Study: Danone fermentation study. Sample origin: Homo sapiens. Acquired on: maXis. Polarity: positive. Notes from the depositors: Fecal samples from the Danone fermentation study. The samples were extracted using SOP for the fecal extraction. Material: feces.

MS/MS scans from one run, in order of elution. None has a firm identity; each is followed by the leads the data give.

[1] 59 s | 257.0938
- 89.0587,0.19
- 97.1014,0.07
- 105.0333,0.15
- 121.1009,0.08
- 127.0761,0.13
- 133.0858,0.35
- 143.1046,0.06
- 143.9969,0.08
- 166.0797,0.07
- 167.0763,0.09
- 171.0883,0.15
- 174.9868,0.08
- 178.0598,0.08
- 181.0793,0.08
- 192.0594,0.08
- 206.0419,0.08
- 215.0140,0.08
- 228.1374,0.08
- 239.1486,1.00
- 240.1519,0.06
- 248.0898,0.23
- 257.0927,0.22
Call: By mass alone: 121.1009 C9H13+, 97.1014 C7H13+, 89.0587 C4H9O2+. Possible markers: 89.0587 (polyethylene glycol unit).

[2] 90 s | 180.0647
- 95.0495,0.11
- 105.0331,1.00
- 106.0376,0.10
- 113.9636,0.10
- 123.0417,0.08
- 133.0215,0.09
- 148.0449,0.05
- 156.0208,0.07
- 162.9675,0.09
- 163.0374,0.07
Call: Composition C9H10NO3+; not identified further. Class: Benzene and substituted derivatives. A better scan would help confirm this. Estimated probability 0.98.

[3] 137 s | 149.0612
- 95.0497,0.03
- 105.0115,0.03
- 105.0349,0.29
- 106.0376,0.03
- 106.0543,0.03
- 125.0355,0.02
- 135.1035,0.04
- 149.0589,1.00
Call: Precursor loses HNCO to 106.0543. By mass alone: 95.0497 C6H7O+.

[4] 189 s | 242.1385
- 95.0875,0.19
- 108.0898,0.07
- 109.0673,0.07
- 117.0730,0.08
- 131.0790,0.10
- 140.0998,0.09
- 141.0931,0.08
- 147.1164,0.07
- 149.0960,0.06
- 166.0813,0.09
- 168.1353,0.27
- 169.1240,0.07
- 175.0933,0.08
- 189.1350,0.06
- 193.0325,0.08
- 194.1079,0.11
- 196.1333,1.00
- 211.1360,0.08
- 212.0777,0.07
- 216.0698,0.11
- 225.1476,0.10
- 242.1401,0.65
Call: Tentative formulas, best first: C12H20NO4+ (score 0.13, explains 22%). Precursor loses CH2O2 to 196.1333. By mass alone: 149.0960 C10H13O+.

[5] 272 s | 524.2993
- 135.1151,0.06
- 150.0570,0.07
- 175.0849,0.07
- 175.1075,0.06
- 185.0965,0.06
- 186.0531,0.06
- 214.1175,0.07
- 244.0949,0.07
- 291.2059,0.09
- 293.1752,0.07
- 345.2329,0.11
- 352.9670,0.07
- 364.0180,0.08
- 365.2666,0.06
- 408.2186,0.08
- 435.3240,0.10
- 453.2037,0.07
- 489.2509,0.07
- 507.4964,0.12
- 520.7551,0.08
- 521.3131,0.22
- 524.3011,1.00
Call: No annotation.

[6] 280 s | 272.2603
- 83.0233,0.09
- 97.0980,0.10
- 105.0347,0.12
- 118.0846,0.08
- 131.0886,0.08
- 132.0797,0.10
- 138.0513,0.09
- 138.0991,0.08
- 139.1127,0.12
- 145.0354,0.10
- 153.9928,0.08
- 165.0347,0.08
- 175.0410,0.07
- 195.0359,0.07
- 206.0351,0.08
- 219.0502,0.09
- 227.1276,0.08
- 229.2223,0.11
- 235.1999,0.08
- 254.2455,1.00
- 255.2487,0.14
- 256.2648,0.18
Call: Unknown.

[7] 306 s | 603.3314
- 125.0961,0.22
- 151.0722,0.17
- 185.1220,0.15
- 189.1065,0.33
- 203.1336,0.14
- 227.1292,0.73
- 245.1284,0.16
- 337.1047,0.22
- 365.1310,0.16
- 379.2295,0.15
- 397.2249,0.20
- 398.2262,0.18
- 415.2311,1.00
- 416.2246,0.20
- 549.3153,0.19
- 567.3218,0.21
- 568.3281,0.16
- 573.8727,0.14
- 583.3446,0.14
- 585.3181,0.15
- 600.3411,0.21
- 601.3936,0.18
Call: Precursor loses H2O to 585.3181. By mass alone: 125.0961 C8H13O+.

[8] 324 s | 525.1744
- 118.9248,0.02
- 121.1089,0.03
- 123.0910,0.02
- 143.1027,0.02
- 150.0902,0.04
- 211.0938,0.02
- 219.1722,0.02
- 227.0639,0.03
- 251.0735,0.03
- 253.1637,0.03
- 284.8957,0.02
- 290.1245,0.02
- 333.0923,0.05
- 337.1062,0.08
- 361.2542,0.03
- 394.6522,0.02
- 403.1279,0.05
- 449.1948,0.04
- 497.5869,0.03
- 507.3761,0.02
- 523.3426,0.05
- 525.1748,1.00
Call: Composition C26H30NaO10+; not identified further. This ion alone may not settle the call.

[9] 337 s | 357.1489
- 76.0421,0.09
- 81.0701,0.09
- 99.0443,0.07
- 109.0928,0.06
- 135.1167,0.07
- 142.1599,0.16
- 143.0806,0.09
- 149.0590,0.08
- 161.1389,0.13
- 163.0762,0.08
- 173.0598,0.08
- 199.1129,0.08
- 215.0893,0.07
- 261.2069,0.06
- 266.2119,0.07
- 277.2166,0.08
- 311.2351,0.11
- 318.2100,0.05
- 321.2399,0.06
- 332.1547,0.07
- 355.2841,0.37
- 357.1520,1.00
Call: By mass alone: 161.1389 C6H17N4O+, 143.0806 C6H11N2O2+, 135.1167 C10H15+, 99.0443 C5H7O2+, 81.0701 C6H9+.

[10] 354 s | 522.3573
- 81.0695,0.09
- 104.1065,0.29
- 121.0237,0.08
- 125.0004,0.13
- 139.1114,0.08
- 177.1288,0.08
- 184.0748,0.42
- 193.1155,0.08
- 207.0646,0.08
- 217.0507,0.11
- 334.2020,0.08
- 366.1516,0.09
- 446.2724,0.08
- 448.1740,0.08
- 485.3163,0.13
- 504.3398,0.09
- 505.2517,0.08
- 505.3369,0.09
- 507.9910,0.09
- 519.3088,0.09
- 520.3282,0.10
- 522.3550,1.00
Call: Composition C26H53NO7P+; not identified further. A better scan would help confirm this.

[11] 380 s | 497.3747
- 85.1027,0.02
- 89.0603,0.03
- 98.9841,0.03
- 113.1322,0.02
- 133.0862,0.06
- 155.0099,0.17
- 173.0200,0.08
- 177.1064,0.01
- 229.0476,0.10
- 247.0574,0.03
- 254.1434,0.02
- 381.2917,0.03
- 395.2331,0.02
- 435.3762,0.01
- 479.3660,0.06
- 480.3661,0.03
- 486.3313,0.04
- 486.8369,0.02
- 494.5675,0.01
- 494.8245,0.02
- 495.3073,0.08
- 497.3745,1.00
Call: By mass alone: 133.0862 C6H13O3+, 113.1322 C8H17+, 89.0603 C4H9O2+. Possible markers: 133.0862 (polyethylene glycol unit), 89.0603 (polyethylene glycol unit).

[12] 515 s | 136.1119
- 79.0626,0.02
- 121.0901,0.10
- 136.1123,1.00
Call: Tentative composition C9H14N+. A better scan would help confirm this.

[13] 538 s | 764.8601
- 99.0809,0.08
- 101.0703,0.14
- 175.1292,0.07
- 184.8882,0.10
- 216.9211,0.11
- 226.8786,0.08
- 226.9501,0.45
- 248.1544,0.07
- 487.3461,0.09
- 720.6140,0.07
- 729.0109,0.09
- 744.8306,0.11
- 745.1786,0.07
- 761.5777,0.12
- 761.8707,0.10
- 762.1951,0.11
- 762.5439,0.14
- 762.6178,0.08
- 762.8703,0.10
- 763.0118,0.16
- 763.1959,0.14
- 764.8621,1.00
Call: By mass alone: 101.0703 C4H9N2O+, 99.0809 C6H11O+.

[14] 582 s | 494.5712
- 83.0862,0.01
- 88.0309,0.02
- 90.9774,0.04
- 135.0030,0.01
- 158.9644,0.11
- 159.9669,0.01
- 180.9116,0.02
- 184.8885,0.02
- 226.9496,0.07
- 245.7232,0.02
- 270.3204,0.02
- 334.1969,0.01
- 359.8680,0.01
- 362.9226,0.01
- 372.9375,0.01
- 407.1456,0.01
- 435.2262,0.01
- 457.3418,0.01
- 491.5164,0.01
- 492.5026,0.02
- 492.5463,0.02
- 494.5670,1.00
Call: Likely inorganic or metal-containing ion. Estimated probability 0.65.

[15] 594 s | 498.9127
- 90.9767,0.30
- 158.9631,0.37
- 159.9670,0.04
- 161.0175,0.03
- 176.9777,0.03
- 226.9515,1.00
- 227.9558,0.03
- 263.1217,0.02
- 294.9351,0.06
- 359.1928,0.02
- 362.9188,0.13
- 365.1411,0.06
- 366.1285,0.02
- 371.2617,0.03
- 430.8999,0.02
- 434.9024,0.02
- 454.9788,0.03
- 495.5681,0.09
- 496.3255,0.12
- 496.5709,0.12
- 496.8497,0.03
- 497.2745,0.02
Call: Likely inorganic or metal-containing ion. Estimated probability 0.80.

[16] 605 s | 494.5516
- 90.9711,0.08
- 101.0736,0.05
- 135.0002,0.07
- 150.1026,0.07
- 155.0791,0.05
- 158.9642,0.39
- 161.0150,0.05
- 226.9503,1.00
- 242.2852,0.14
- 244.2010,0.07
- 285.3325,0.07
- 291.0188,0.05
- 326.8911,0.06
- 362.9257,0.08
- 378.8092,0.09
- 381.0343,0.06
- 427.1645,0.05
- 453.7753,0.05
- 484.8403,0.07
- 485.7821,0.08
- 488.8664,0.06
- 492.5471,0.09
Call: Likely inorganic or metal-containing ion. Estimated probability 0.65.
